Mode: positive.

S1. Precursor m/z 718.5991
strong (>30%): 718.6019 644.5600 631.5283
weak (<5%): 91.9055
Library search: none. Formula candidates: C44H80NO6+ (67% of fragment height). Assuming C44H80NO6+: main product ions: 644.5600 C41H74NO4+, 631.5283 C40H71O5+. Retention 703 s.

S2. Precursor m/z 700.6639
strong (>30%): 682.6505 [C46H84NO2+ (H2O lost)]
medium (5-30%): 664.6364 364.3579 [C24H46NO+] 346.3469 [C24H44N+] 135.1171 [C10H15+] 121.1012 [C9H13+] 109.1015 [C8H13+] 107.0859 [C8H11+] 97.1011 [C7H13+] 95.0856 [C7H11+] 93.0700 [C7H9+] 83.0857 [C6H11+] 81.0702 [C6H9+]
weak (<5%): 382.3698 [C24H48NO2+] 123.1175 [C9H15+] 111.1172 91.0541 79.0545 [C6H7+]
A weak lead: Cer 46:4;O2, C46H85NO3, [M+H]+. Confidence 0.60. Retention 777 s.

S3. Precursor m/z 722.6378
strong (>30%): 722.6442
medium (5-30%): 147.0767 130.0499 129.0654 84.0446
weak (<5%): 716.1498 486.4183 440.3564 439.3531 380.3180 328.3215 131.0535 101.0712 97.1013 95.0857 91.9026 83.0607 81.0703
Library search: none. No formula scored well. Low-mass fragments fit 147.0767 C5H11N2O3+, 130.0499 C5H8NO3+, 129.0654 C5H9N2O2+, 101.0712 C4H9N2O+, 97.1013 C7H13+, 95.0857 C7H11+, 84.0446 C4H6NO+, 83.0607 C4H7N2+, 81.0703 C6H9+. Retention 777 s.

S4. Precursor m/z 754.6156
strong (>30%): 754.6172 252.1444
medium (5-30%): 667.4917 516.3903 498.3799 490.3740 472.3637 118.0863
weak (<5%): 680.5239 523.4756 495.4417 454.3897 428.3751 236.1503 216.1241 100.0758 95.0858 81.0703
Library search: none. No formula scored well. Low-mass fragments fit 118.0863 C5H12NO2+, 100.0758 C5H10NO+, 95.0858 C7H11+. Retention 783 s.

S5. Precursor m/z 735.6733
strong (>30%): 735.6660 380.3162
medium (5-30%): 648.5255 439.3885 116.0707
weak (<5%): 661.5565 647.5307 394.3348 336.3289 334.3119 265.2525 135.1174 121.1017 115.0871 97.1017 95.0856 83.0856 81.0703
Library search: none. No formula scored well. Low-mass fragments fit 116.0707 C5H10NO2+, 95.0856 C7H11+, 83.0856 C6H11+. Retention 735 s.

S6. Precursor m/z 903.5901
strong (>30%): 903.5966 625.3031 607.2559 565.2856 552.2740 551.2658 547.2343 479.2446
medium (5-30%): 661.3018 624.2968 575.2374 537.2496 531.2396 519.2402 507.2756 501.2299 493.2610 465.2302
Tentative composition C56H77N4O6+. What was isolated is the M+2 isotope of that ion. Confidence 0.53. Retention 779 s.

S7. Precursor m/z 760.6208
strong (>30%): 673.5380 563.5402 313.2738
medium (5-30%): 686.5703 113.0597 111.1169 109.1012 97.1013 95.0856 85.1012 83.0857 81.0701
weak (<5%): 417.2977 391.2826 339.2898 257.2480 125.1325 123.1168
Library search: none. No formula scored well. Low-mass fragments fit 113.0597 C6H9O2+, 111.1169 C8H15+, 109.1012 C8H13+, 97.1013 C7H13+, 95.0856 C7H11+, 85.1012 C6H13+, 83.0857 C6H11+, 81.0701 C6H9+. Retention 756 s.

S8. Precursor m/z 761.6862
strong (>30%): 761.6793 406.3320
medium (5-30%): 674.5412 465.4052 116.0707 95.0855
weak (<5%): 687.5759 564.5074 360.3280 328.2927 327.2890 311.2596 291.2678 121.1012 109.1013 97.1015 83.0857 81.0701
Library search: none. No formula scored well. Low-mass fragments fit 116.0707 C5H10NO2+, 109.1013 C8H13+, 97.1015 C7H13+, 95.0855 C7H11+, 83.0857 C6H11+, 81.0701 C6H9+. Retention 689 s.

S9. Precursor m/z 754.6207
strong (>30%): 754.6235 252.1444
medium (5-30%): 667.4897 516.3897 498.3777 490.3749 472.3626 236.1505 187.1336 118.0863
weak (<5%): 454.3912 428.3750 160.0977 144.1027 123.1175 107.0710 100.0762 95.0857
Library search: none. Formula candidates: C44H84NO8+ (88% of fragment height). The first would be C44H83NO8 as [M+H]+. Assuming C44H84NO8+: peaks explained: 516.3897 C28H54NO7+, 498.3777 C28H52NO6+, 490.3749 C26H52NO7+, 472.3626 C26H50NO6+, 454.3912 C27H52NO4+, 428.3750 C25H50NO4+, 252.1444 C10H22NO6+, 187.1336 C10H19O3+, 160.0977 C7H14NO3+, 118.0863 C5H12NO2+, 100.0762 C5H10NO+, 95.0857 C7H11+. Retention 733 s.

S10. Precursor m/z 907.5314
strong (>30%): 907.5337 [C55H72N4NaO6+ (precursor)] 629.2352 [C35H34N4NaO6+]
medium (5-30%): 611.2303 601.2241 597.2142 [C36H32NNaO6+•] 570.2242 567.2350 553.2206 [C33H30N4NaO3+] 535.2127 359.0302 239.0950 167.0554 [C5H11O6+]
weak (<5%): 569.2163 525.2223 299.0631 285.0100 91.9022 91.0574
Tentative composition C55H72N4NaO6+. Confidence 0.64. Retention 727 s.
Ranked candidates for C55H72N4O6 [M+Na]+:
- C=CC1=C(C)C2=NC1=CC1=NC(=C(CC)C1=CO)C=c1[nH]c3c(c1C)C(=O)C(C(=O)OC)C=3C1=NC(=C2)C(C)C1CCC(=O)OCC=C(C)CCCC(C)CCCC(C)CCCC(C)C 0.18
- C=CC1=C(C)C2=NC1=CC1=NC(=CC3=NC4=C(C5=NC(=C2)C(C)C5CCC(=O)OCC=C(C)CCCC(C)CCCC(C)CCCC(C)C)C(O)(C(=O)OC)C(=O)C4=C3C)C(CC)=C1C 0.11
- C=Cc1c(C=O)c2cc3nc(c4c5[nH]c(cc6nc(cc1[nH]2)C(C)=C6CC)c(C)c5C(=O)C4C(=O)OC)C(CCC(=O)OCC=C(C)CCCC(C)CCCC(C)CCCC(C)C)C3C 0.03
- not listed 0.68

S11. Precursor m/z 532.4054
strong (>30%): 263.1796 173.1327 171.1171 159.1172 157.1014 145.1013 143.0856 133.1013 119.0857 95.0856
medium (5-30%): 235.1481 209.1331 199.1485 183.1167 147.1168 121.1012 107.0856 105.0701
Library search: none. No formula scored well. Low-mass fragments fit 173.1327 C13H17+, 171.1171 C13H15+, 159.1172 C12H15+, 157.1014 C12H13+, 147.1168 C11H15+, 145.1013 C11H13+, 143.0856 C11H11+, 133.1013 C10H13+, 121.1012 C9H13+, 119.0857 C9H11+, 107.0856 C8H11+, 105.0701 C8H9+, 95.0856 C7H11+. Retention 736 s.

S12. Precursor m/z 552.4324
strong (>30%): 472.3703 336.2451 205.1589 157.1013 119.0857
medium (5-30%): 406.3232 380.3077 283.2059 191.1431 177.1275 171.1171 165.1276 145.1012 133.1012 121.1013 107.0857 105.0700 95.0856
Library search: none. No formula scored well. Low-mass fragments fit 171.1171 C13H15+, 165.1276 C11H17O+, 157.1013 C12H13+, 145.1012 C11H13+, 133.1012 C10H13+, 121.1013 C9H13+, 119.0857 C9H11+, 107.0857 C8H11+, 105.0700 C8H9+, 95.0856 C7H11+. Retention 744 s.

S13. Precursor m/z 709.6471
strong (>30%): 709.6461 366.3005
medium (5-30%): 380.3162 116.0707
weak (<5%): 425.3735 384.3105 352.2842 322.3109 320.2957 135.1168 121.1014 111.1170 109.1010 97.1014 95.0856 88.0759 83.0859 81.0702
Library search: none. Formula candidates: C43H85N2O5+ (100% of fragment height). Assuming C43H85N2O5+: assigned ions: 425.3735 C25H49N2O3+, 380.3162 C23H42NO3+, 366.3005 C22H40NO3+, 352.2842 C21H38NO3+, 320.2957 C21H38NO+, 116.0707 C5H10NO2+, 97.1014 C7H13+, 95.0856 C7H11+, 83.0859 C6H11+, 81.0702 C6H9+. Retention 688 s.

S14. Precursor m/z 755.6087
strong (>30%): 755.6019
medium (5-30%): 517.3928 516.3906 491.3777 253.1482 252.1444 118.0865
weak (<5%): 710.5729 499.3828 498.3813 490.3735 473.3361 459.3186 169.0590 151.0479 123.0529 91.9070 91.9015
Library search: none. No formula scored well. Low-mass fragments fit 118.0865 C5H12NO2+. Retention 754 s.

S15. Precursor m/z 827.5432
strong (>30%): 549.2498 [C33H33N4O4+] 521.2545 [C32H33N4O3+] 503.2442 [C32H31N4O2+]
medium (5-30%): 827.5403 [C53H71N4O4+ (precursor)] 477.2644 [C31H33N4O+]
weak (<5%): 657.6893 488.2190 476.2212 475.2135 153.9208 91.9042 81.9203
Tentative composition C53H71N4O4+. Confidence 0.66. Retention 724 s.
Ranked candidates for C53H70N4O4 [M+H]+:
- C=Cc1c(C)c2cc3nc(c4c5[nH]c(cc6nc(cc1[nH]2)C(C)=C6CC)c(C)c5C(=O)C4=O)C(CCC(=O)OCC=C(C)CCCC(C)CCCC(C)CCCC(C)C)C3C (in silico) 0.08
- C=Cc1c(C)c2cc3nc(c4c5[nH]c(cc6nc(cc1[nH]2)C(C=O)=C6CC)c(C)c5C(=O)C4)C(CCC(=O)OCC=C(C)CCCC(C)CCCC(C)CCCC(C)C)C3C (in silico) 0.07
- not listed 0.85

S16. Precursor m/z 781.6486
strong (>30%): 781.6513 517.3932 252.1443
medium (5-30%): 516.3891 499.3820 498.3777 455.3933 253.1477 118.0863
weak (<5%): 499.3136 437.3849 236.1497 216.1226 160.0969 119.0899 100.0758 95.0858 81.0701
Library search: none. No formula scored well. Low-mass fragments fit 118.0863 C5H12NO2+, 100.0758 C5H10NO+. Retention 719 s.

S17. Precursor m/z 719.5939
strong (>30%): 130.0500 [C5H8NO3+] 129.0659 [C5H9N2O2+] 84.0446 [C4H6NO+]
medium (5-30%): 455.3478 [C25H47N2O5+] 437.3374 [C25H45N2O4+] 420.3109 [C25H42NO4+] 419.3267 [C25H43N2O3+] 326.3053 [C20H40NO2+] 308.2950 [C20H38NO+] 291.2683 [C20H35O+] 273.2577 [C20H33+] 147.0765 [C5H11N2O3+] 109.1013 [C8H13+] 101.0710 [C4H9N2O+] 95.0855 [C7H11+] 83.0605 [C4H7N2+] 81.0700 [C6H9+]
weak (<5%): 121.1012 [C9H13+]
Tentative composition C43H79N2O6+. Confidence 0.69. Retention 707 s.
Ranked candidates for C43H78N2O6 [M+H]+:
- CCCCCCCCC=CCCCCCCCC(=O)OC(CCCCCCCC=CCCCCCCCC)CC(=O)NC(CCC(N)=O)C(=O)O (in silico) 0.11
- CCCCCCCCC=CCCCCCCCC(=O)OC(C=CCCCCCCCC)CCCCCCCCC(=O)NC(CCC(N)=O)C(=O)O (in silico) 0.03
- CCCCCCC=CCCCCCCCC(=O)OC(CCCC=CCCCCCCCC)CCCCCCCC(=O)NC(CCC(N)=O)C(=O)O (in silico) 0.03
- not listed 0.83

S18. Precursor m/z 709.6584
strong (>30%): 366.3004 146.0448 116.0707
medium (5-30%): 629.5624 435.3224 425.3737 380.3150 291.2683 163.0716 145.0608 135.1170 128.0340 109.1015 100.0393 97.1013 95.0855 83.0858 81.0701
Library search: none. No formula scored well. Low-mass fragments fit 145.0608 C5H9N2O3+, 135.1170 C10H15+, 128.0340 C5H6NO3+, 116.0707 C5H10NO2+, 109.1015 C8H13+, 100.0393 C4H6NO2+, 97.1013 C7H13+, 95.0855 C7H11+, 83.0858 C6H11+, 81.0701 C6H9+. Retention 696 s.

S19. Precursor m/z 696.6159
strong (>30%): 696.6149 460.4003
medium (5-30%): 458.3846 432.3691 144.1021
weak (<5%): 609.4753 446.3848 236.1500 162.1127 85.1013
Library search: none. Formula candidates: C42H82NO6+ (93% of fragment height). Assuming C42H82NO6+: peaks explained: 460.4003 C26H54NO5+, 458.3846 C26H52NO5+, 446.3848 C25H52NO5+, 432.3691 C24H50NO5+, 162.1127 C7H16NO3+. Retention 681 s.

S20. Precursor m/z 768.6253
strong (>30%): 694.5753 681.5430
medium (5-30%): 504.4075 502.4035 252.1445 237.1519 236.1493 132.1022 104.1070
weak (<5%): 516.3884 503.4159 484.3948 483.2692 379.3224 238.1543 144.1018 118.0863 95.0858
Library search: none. No formula scored well. Low-mass fragments fit 132.1022 C6H14NO2+, 104.1070 C5H14NO+. Retention 679 s.

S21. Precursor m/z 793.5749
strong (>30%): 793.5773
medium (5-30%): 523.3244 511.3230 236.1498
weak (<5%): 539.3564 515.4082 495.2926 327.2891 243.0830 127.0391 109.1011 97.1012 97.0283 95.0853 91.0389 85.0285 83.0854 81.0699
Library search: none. No formula scored well. Low-mass fragments fit 127.0391 C6H7O3+, 109.1011 C8H13+, 97.1012 C7H13+, 97.0283 C5H5O2+, 95.0853 C7H11+, 91.0389 C3H7O3+, 85.0285 C4H5O2+, 83.0854 C6H11+, 81.0699 C6H9+. Retention 732 s.

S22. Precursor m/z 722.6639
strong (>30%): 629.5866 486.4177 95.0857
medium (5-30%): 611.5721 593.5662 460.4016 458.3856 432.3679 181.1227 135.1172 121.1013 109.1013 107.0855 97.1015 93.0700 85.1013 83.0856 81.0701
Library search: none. Formula candidates: C45H88NO5+ (91% of fragment height). Low-mass fragments fit 135.1172 C10H15+, 121.1013 C9H13+, 109.1013 C8H13+, 107.0855 C8H11+, 97.1015 C7H13+, 95.0857 C7H11+, 93.0700 C7H9+, 85.1013 C6H13+, 83.0856 C6H11+, 81.0701 C6H9+. Retention 726 s.

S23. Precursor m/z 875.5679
strong (>30%): 875.5702 [C54H75N4O6+ (precursor)] 597.2722 [C34H37N4O6+] 553.2815 [C33H37N4O4+]
medium (5-30%): 831.5804 [C53H75N4O4+ (CO2 lost)] 596.2750 [C35H38N3O6+] 595.2798 [C36H39N2O6+] 579.2578 565.2454 [C33H33N4O5+] 552.2725 [C33H36N4O4+•] 537.2491 [C32H33N4O4+] 535.2635 523.2332 [C31H31N4O4+] 521.2563 [C32H33N4O3+] 503.2449 493.2576 479.2459 465.2297 [C29H29N4O2+]
weak (<5%): 536.2606
Likely formula C54H74N4O6 ([M+H]+, ion C54H75N4O6+). Likely class: Tetrapyrroles and derivatives. A better scan would help confirm this. Confidence 0.87. Retention 671 s.

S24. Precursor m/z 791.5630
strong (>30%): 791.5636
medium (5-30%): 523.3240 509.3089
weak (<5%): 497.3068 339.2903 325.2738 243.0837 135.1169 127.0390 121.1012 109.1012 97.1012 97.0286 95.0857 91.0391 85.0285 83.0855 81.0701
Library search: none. No formula scored well. Low-mass fragments fit 135.1169 C10H15+, 127.0390 C6H7O3+, 121.1012 C9H13+, 109.1012 C8H13+, 97.1012 C7H13+, 97.0286 C5H5O2+, 95.0857 C7H11+, 91.0391 C3H7O3+, 85.0285 C4H5O2+, 83.0855 C6H11+, 81.0701 C6H9+. Retention 688 s.

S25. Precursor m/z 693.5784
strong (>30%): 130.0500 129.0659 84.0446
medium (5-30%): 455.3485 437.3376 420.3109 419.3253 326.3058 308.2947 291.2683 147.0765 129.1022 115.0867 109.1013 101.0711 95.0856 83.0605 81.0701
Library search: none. No formula scored well. Low-mass fragments fit 147.0765 C5H11N2O3+, 130.0500 C5H8NO3+, 129.1022 C6H13N2O+, 129.0659 C5H9N2O2+, 115.0867 C5H11N2O+, 109.1013 C8H13+, 101.0711 C4H9N2O+, 95.0856 C7H11+, 84.0446 C4H6NO+, 83.0605 C4H7N2+, 81.0701 C6H9+. Retention 706 s.

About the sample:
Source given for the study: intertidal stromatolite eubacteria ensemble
Instrument: Q Exactive
Preparation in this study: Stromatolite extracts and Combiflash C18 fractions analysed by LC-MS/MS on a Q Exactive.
Material: stromatolite
Flag: 7
Setting: intertidal pool
Project: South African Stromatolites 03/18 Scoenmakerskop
